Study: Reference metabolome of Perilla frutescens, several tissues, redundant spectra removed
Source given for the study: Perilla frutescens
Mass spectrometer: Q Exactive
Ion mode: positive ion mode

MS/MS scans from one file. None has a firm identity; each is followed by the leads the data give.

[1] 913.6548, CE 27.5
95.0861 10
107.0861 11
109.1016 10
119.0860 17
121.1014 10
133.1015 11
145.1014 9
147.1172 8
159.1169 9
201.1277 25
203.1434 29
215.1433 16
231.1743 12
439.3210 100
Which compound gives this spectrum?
Low-mass fragments fit 159.1169 C12H15+, 147.1172 C11H15+, 145.1014 C11H13+, 133.1015 C10H13+, 121.1014 C9H13+, 119.0860 C9H11+, 109.1016 C8H13+, 107.0861 C8H11+, 95.0861 C7H11+.

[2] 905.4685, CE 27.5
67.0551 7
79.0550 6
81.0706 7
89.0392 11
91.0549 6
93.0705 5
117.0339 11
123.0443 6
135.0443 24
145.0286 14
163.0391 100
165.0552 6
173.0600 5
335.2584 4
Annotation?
Low-mass fragments fit 123.0443 C7H7O2+, 93.0705 C7H9+, 91.0549 C7H7+, 89.0392 C7H5+.

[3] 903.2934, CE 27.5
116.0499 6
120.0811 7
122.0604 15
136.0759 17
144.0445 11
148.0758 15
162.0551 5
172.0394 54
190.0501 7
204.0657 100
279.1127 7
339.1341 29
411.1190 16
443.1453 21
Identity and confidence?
Low-mass fragments fit 136.0759 C8H10NO+, 122.0604 C7H8NO+, 120.0811 C8H10N+, 116.0499 C8H6N+. Commonly read as 136.0759 (tyrosine immonium), though other structures fit.
